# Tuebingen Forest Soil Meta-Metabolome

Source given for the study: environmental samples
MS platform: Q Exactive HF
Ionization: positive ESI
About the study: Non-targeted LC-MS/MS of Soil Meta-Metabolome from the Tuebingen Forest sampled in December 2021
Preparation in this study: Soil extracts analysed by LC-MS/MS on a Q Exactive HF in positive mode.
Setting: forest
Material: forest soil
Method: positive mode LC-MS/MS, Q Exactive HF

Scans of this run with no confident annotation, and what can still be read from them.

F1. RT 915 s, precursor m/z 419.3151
57.071, 48 [C4H9+]
62.998, 5
71.086, 100 [C5H11+]
72.089, 6
85.102, 46 [C6H13+]
115.095, 5
149.023, 72 [C8H5O3+]
150.027, 8
350.036, 5
350.305, 6
-> Likely formula C26H42O4 ([M+H]+, ion C26H43O4+). Class: Benzene and substituted derivatives.
Structure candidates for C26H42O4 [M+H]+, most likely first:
Diisononyl phthalate, CC(C)CCCCCCOC(=O)c1ccccc1C(=O)OCCCCCCC(C)C (0.30)
Bis(3,5,5-trimethylhexyl) phthalate, CC(CCOC(=O)c1ccccc1C(=O)OCCC(C)CC(C)(C)C)CC(C)(C)C (0.05)
bis(2,4-dimethylheptyl) benzene-1,2-dicarboxylate, CCCC(C)CC(C)COC(=O)c1ccccc1C(=O)OCC(C)CC(C)CCC (0.03)
none of these (0.62)

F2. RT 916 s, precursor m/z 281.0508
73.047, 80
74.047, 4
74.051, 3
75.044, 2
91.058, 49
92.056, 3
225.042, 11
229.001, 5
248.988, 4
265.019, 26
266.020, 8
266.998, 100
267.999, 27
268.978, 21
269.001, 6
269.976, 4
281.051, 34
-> Likely siloxane background ion.

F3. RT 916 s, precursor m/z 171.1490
55.055, 20 [C4H7+ (C5H12N2O lost)]
56.050, 5 [C3H6N+ (C6H13NO lost)]
57.034, 79 [C3H5O+ (C6H14N2 lost)]
57.070, 8 [C4H9+ (C5H10N2O lost)]
68.050, 4
69.034, 4 [C4H5O+ (C5H14N2 lost)]
69.070, 9 [C5H9+ (C4H10N2O lost)]
72.045, 99 [C3H6NO+ (C6H13N lost)]
72.081, 7 [C4H10N+ (C5H9NO lost)]
73.048, 10
79.055, 4
81.070, 4
83.086, 30 [C6H11+ (C3H8N2O lost)]
84.045, 3
86.060, 5 [C4H8NO+ (C5H11N lost)]
87.044, 7
88.022, 5
89.071, 100 [C3H9N2O+ (C6H10 lost)]
91.058, 8
98.060, 4 [C5H8NO+ (C4H11N lost)]
105.055, 8
107.085, 3
110.060, 5
111.044, 4
117.070, 4
118.066, 5
128.071, 4
129.070, 4
131.085, 61
132.066, 11
132.080, 10
132.090, 5
143.085, 4
145.101, 7
146.081, 38
171.149, 84 [C9H19N2O+ (precursor)]
-> Likely formula C9H18N2O ([M+H]+, ion C9H19N2O+).

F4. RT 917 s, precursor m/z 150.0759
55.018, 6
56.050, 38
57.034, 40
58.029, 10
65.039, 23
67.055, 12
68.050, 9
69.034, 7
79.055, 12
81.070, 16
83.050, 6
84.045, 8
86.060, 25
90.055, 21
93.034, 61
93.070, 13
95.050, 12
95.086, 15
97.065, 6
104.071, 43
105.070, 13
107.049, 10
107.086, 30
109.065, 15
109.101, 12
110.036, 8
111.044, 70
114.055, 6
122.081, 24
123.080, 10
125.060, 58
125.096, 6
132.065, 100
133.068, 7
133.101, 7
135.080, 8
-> Likely formula C5H11NO4 ([M+H]+, ion C5H12NO4+). Some main peaks are unassigned, so the spectrum may be mixed.

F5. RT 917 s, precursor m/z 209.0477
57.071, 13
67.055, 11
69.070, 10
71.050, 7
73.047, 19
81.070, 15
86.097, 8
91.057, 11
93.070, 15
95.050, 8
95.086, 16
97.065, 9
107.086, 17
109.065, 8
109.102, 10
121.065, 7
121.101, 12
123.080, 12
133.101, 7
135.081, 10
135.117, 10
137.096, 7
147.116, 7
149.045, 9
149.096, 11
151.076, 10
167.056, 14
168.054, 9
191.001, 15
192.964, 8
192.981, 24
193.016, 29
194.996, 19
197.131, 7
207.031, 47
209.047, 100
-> Small ions: 121.065 C8H9O+, 97.065 C6H9O+, 93.070 C7H9+, 81.070 C6H9+, 71.050 C4H7O+, 69.070 C5H9+, 67.055 C5H7+. Formula: undetermined. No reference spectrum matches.

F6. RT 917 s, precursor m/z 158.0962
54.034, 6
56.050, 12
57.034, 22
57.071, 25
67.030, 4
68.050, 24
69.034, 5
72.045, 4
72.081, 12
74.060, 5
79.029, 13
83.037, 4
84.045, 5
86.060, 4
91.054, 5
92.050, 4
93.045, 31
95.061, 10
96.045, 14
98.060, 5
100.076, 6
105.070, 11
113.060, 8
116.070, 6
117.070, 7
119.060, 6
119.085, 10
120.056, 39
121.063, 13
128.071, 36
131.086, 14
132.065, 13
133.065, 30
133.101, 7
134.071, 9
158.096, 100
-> Small ions: 117.070 C9H9+, 105.070 C8H9+, 92.050 C6H6N+, 91.054 C7H7+, 68.050 C4H6N+, 54.034 C3H4N+. Formula: undetermined. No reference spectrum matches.

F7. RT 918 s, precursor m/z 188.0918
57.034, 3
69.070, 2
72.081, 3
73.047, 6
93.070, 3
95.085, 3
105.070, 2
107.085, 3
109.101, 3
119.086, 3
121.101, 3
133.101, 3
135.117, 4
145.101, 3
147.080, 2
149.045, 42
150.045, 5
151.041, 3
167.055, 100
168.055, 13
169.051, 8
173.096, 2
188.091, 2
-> Likely siloxane background ion.

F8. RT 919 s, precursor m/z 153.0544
55.055, 9 [C4H7+ (C4H2O3 lost)]
57.034, 14 [C3H5O+ (C5H4O2 lost)]
57.045, 10
57.071, 13
65.039, 40 [C5H5+ (C3H4O3 lost)]
67.055, 23 [C5H7+ (C3H2O3 lost)]
69.034, 9 [C4H5O+ (C4H4O2 lost)]
69.071, 14 [C5H9+ (C3O3 lost)]
71.050, 13 [C4H7O+ (C4H2O2 lost)]
79.055, 15 [C6H7+ (C2H2O3 lost)]
81.070, 27 [C6H9+ (C2O3 lost)]
83.050, 12 [C5H7O+ (C3H2O2 lost)]
85.065, 7
91.055, 7 [C7H7+ benzyl/tropylium]
93.034, 88 [C6H5O+ (C2H4O2 lost)]
93.070, 19
95.050, 21 [C6H7O+ (C2H2O2 lost)]
95.086, 22
97.065, 13 [C6H9O+ (C2O2 lost)]
98.072, 14
107.061, 19
107.086, 32
108.069, 7
109.065, 19 [C7H9O+ (CO2 lost)]
109.101, 37
110.036, 10 [C6H6O2+•]
111.044, 100 [C6H7O2+ (C2H2O lost)]
111.081, 10
125.060, 74 [C7H9O2+ (CO lost)]
125.096, 8
127.039, 11 [C6H7O3+ (C2H2 lost)]
135.044, 7 [C8H7O2+ methylenedioxybenzyl or methoxybenzoyl]
135.080, 11
137.060, 9
137.071, 17
153.054, 37 [C8H9O3+ (precursor)]
-> [M+H]+ of C8H8O3, probably Vanillin, COc1cc(C=O)ccc1O.
Structure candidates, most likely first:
Vanillin, COc1cc(C=O)ccc1O as [M+H]+ (0.77)
methyl 3-formylcyclopenta-2,4-diene-1-carboxylate, COC(=O)C1C=CC(C=O)=C1 as [M+H]+ (0.06)
(4-hydroxy-3-methoxyphenyl)methanediol, COc1cc(C(O)O)ccc1O as [M+H-H2O]+ (0.03)
none of these (0.14)
